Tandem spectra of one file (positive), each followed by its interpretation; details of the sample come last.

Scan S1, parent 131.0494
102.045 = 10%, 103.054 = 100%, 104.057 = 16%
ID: Composition C9H7O+; not identified further. This scan alone may not settle the call. Elutes at 3.8 min. Collision energy 15.
Chance of each structure for C9H8O2 [M+H-H2O]+: Cinnamic acid, O=C(O)C=Cc1ccccc1, p=30% | something else, p=70%
Peak formulas, by exact mass: 103.054 = C8H7+

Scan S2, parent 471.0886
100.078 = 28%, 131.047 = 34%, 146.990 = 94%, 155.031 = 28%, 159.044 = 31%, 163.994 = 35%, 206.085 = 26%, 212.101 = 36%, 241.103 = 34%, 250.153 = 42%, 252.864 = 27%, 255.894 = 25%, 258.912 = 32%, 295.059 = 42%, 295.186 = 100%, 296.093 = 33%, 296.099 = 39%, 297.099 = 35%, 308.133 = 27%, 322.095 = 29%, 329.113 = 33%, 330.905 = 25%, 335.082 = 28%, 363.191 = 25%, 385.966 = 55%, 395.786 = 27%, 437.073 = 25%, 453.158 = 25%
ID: Tentative composition C21H20NaO11+. This scan alone may not settle the call. Much of the strong signal is not assigned to this ion. Elutes at 3.9 min. Collision energy 15.

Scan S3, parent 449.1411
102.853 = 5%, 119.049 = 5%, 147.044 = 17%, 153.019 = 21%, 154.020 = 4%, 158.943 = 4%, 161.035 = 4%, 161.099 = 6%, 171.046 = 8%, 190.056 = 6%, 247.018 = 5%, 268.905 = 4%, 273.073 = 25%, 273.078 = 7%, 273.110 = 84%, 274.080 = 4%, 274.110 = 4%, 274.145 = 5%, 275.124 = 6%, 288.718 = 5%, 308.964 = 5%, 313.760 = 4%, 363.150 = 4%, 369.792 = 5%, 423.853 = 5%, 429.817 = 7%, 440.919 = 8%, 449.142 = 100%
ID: C20H26NaO10+; most likely C20H26O10 as [M+Na]+. No structure assigned. This scan alone may not settle the call. Elutes at 3.9 min. Collision energy 15.
Peak formulas, by exact mass: 449.142 = C20H26NaO10+ (precursor) | 275.124 = C14H20NaO4+ | 273.110 = C14H18NaO4+ | 273.078 = C15H13O5+ | 273.073 = C13H14NaO5+ | 153.019 = C7H5O4+ | 147.044 = C9H7O2+ | 119.049 = C8H7O+

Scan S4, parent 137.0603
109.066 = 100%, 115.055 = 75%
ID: Composition C8H9O2+; not identified further. Possibly formed in the source. Elutes at 3.9 min. Collision energy 15.
Peak formulas, by exact mass: 109.066 = C7H9O+

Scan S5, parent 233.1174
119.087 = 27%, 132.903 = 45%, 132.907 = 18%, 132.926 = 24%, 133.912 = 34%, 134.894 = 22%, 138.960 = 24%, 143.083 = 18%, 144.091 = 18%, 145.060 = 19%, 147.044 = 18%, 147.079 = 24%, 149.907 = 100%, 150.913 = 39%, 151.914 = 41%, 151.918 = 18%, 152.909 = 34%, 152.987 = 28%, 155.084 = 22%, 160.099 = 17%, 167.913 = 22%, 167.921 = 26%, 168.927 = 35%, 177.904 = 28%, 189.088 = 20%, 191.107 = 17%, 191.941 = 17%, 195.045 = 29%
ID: Tentative composition C14H17O3+. This scan alone may not settle the call. Much of the strong signal is not assigned to this ion. Elutes at 3.9 min. Collision energy 15.

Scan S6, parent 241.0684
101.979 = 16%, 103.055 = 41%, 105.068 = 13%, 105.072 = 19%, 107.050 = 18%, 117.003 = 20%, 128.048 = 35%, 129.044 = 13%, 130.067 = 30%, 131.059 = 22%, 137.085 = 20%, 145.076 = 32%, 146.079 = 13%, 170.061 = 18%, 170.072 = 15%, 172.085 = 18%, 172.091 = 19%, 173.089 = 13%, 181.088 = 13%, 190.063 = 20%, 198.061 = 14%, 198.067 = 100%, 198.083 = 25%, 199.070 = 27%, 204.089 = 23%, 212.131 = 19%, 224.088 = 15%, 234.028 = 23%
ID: Tentative composition C9H14NaO6+. This spectrum alone may not be enough to confirm it. Much of the strong signal is not assigned to this ion. Elutes at 3.9 min. Collision energy 15.

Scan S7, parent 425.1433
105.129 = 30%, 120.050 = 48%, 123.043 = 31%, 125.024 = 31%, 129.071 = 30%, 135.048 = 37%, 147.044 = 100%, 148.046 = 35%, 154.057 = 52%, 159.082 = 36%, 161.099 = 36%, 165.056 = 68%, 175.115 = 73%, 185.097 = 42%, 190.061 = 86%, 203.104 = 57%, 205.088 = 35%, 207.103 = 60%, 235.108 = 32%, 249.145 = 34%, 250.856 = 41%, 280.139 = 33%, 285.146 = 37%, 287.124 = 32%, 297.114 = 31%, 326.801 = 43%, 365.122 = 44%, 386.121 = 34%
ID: Tentative composition C20H25O10+. This scan alone may not settle the call. Much of the strong signal is not assigned to this ion. Elutes at 3.9 min. Collision energy 15.

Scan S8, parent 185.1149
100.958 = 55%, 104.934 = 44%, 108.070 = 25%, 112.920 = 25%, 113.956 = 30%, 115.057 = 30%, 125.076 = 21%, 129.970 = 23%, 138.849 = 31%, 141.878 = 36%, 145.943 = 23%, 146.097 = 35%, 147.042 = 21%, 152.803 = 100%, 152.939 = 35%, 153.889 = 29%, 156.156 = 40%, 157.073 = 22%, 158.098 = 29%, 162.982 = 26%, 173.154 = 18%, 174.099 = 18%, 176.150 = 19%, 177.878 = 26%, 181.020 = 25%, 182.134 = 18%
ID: No confident formula. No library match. Elutes at 3.9 min. Collision energy 15.

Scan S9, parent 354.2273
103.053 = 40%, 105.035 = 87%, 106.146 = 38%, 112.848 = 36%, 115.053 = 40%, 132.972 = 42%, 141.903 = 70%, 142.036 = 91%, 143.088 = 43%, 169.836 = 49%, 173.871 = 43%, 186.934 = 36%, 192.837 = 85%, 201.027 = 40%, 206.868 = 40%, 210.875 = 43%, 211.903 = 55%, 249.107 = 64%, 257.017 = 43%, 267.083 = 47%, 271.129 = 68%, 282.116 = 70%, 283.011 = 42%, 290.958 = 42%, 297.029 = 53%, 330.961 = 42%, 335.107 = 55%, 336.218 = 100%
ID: Tentative composition C19H32NO5+. Much of the strong signal is not assigned to this ion. Elutes at 4.0 min. Collision energy 15.

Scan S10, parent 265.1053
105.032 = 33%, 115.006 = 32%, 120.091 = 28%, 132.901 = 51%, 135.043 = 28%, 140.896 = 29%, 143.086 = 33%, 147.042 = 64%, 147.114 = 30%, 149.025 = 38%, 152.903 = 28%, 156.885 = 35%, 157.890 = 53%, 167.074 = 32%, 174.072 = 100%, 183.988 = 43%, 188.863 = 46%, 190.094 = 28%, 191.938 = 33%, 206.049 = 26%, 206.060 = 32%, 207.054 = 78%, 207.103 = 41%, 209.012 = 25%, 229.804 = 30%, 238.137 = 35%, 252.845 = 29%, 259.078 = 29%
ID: Tentative composition C14H17O5+. Another ion of the same compound would help confirm this. Much of the strong signal is not assigned to this ion. Elutes at 4.0 min. Collision energy 15.

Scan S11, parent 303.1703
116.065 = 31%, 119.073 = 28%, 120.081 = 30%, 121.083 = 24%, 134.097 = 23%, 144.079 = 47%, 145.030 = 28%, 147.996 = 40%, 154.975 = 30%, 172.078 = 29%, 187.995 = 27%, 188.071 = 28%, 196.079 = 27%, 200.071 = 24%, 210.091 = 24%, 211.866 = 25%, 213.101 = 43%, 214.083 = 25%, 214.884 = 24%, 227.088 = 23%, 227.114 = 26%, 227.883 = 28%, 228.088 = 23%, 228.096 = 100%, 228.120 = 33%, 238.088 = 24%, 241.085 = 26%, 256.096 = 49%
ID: Tentative composition C17H23N2O3+. This scan alone may not settle the call. Much of the strong signal is not assigned to this ion. Elutes at 4.0 min. Collision energy 15.

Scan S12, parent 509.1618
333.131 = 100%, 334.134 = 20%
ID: Tentative composition C22H30NaO12+. Elutes at 4.2 min. Collision energy 15.
Peak formulas, by exact mass: 333.131 = C16H22NaO6+

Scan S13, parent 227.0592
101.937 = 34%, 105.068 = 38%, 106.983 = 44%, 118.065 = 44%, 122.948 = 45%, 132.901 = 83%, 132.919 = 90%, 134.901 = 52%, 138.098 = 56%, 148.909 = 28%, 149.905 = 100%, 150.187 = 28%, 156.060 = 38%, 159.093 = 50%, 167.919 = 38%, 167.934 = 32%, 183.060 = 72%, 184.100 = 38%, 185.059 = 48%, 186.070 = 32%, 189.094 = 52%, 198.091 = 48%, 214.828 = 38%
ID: Tentative composition C8H11N4O2S+. This scan alone may not settle the call. Much of the strong signal is not assigned to this ion. Elutes at 4.2 min. Collision energy 15.

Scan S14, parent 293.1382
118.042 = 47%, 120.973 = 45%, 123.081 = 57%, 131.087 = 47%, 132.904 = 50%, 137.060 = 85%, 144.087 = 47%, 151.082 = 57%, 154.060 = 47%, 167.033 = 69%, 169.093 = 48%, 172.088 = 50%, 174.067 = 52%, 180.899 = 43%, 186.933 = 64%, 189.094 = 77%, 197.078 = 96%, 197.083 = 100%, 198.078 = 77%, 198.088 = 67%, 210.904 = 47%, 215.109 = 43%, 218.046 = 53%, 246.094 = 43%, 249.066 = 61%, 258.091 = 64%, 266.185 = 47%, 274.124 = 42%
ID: Tentative composition C16H21O5+. Much of the strong signal is not assigned to this ion. Elutes at 4.2 min. Collision energy 15.

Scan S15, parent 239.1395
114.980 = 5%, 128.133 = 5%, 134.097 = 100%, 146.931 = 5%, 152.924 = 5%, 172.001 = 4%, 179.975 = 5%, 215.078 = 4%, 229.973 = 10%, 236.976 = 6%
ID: C12H19N2O3+; most likely C12H18N2O3 as [M+H]+. No structure assigned. This scan alone may not settle the call. Elutes at 4.2 min. Collision energy 15.
Chance of each structure for C12H18N2O3 [M+H]+: CC(=O)NC(CCCCn1cccc1)C(=O)O (in silico), p=19% | something else, p=81%
Peak formulas, by exact mass: 134.097 = C9H12N+

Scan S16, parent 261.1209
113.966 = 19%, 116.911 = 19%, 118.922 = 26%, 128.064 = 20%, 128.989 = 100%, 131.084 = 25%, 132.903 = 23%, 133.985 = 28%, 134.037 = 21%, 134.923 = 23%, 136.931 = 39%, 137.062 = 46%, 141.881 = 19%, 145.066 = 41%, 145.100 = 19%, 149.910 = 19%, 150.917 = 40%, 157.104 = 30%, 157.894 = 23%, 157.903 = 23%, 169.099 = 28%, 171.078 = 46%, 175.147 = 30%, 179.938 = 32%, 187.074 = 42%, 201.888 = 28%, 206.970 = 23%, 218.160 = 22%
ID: Tentative composition C12H18N2NaO3+. Another ion of the same compound would help confirm this. Much of the strong signal is not assigned to this ion. Elutes at 4.2 min. Collision energy 15.

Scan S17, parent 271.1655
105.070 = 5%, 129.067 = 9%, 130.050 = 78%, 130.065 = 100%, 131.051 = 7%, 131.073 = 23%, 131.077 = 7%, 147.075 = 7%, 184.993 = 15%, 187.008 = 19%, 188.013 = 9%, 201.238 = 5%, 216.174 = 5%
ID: C13H23N2O4+; most likely C13H22N2O4 as [M+H]+. No structure assigned. This scan alone may not settle the call. Elutes at 4.3 min. Collision energy 15.
Peak formulas, by exact mass: 147.075 = C5H11N2O3+ | 130.065 = C9H8N+ | 130.050 = C5H8NO3+ | 129.067 = C5H9N2O2+ | 105.070 = C8H9+

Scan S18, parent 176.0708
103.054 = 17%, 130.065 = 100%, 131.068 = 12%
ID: [M+H]+ of C10H9NO2; best candidate, uncertain: Indole-3-acetic acid, O=C(O)Cc1c[nH]c2ccccc12. Likely class: Indoles and derivatives. Elutes at 4.3 min. Collision energy 15.
Chance of each structure for C10H9NO2 [M+H]+: Indole-3-acetic acid, O=C(O)Cc1c[nH]c2ccccc12, p=56% | something else, p=44%
Peak formulas, by exact mass: 130.065 = C9H8N+ | 103.054 = C8H7+

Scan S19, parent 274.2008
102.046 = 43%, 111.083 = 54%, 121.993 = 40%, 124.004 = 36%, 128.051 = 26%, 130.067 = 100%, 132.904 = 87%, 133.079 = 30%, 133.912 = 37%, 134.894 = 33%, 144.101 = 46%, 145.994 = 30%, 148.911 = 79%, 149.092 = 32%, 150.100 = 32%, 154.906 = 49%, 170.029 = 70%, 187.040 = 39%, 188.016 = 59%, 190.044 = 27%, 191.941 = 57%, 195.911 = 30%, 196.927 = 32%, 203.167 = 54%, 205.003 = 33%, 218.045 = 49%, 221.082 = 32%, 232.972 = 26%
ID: No confident formula. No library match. Elutes at 4.3 min. Collision energy 15.

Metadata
Acquired on: Waters SYNAPT G2-S
